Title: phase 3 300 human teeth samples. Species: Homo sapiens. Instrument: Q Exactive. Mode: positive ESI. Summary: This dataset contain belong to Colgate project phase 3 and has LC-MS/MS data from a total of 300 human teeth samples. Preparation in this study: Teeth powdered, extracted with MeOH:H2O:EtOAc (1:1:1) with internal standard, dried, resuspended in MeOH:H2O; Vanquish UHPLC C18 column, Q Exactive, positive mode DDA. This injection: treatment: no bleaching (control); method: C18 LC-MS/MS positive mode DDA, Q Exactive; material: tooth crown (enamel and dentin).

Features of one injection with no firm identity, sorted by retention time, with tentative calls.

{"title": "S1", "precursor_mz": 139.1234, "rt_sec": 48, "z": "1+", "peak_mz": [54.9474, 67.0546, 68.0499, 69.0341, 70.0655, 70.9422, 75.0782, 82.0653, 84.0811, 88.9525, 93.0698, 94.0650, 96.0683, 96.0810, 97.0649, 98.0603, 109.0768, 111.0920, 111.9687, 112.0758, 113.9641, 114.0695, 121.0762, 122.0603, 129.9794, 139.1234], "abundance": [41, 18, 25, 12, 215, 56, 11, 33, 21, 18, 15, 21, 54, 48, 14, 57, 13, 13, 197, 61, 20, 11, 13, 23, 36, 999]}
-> Tentative composition C8H15N2+.

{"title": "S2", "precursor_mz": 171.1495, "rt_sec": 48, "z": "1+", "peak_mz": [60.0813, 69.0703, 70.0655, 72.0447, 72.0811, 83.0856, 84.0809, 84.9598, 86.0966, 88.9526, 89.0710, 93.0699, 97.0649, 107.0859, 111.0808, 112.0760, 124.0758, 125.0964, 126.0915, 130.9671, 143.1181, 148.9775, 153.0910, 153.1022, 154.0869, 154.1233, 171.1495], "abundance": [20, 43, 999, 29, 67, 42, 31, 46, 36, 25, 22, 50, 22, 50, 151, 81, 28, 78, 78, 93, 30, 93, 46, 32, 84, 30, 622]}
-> Ion C9H19N2O+, likely [M+H]+ of C9H18N2O; structure open. Confidence 0.79.
Peak assignments: 69.0703 C5H9+ | 70.0655 C4H8N+ | 72.0811 C4H10N+ (C5H9NO lost) | 83.0856 C6H11+ (C3H8N2O lost) | 93.0699 C7H9+ (C2H10N2O lost) | 107.0859 C8H11+ (CH8N2O lost) | 111.0808 C7H11O+ (C2H8N2 lost) | 112.0760 C6H10NO+ (C3H9N lost) | 125.0964 C8H13O+ (CH6N2 lost) | 126.0915 C7H12NO+ (C2H7N lost) | 171.1495 C9H19N2O+ (precursor)

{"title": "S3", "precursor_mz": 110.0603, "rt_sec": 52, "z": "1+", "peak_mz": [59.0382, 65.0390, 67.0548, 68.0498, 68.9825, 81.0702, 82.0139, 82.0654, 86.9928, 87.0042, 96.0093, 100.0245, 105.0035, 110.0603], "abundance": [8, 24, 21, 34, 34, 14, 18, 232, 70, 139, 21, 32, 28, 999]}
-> Composition C6H8NO+; not identified further. A better scan would help confirm this.

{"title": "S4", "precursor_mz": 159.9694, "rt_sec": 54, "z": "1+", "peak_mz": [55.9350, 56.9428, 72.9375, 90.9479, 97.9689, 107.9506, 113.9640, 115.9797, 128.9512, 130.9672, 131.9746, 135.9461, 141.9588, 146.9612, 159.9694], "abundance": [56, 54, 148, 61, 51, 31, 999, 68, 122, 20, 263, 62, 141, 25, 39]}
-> Likely inorganic or metal-containing ion. Confidence 0.80.

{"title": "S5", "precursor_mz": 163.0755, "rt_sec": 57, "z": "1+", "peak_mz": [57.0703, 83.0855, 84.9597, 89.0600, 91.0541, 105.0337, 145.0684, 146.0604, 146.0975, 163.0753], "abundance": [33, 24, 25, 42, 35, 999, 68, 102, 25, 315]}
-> Composition C10H11O2+; not identified further. A better scan would help confirm this. Confidence 0.98.
Peak assignments: 105.0337 C7H5O+ (C3H6O lost) | 163.0753 C10H11O2+ (precursor)

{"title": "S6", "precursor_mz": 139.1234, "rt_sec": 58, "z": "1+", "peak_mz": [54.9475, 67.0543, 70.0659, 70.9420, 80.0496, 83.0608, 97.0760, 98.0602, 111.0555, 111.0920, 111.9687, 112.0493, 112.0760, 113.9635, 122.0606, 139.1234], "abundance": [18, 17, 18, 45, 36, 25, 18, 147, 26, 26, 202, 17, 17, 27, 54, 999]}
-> Tentative composition C8H15N2+. A better scan would help confirm this.

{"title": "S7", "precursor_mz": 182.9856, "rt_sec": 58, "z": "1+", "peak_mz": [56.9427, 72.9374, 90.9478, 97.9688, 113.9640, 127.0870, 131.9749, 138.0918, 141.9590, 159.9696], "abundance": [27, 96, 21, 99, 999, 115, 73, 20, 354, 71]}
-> Likely inorganic or metal-containing ion. Confidence 0.80.

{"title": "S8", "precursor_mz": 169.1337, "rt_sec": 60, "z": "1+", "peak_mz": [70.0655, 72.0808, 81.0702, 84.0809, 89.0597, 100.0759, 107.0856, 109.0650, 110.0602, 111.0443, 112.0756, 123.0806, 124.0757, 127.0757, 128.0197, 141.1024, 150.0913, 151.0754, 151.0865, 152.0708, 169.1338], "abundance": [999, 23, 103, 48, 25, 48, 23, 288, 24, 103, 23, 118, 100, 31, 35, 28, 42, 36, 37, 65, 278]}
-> Ion C9H17N2O+, likely [M+H]+ of C9H16N2O; structure open. Confidence 0.88.
Peak assignments: 70.0655 C4H8N+ (C5H9NO lost) | 81.0702 C6H9+ (C3H8N2O lost) | 84.0809 C5H10N+ (C4H7NO lost) | 100.0759 C5H10NO+ (C4H7N lost) | 109.0650 C7H9O+ (C2H8N2 lost) | 123.0806 C8H11O+ (CH6N2 lost) | 124.0757 C7H10NO+ (C2H7N lost) | 169.1338 C9H17N2O+ (precursor)
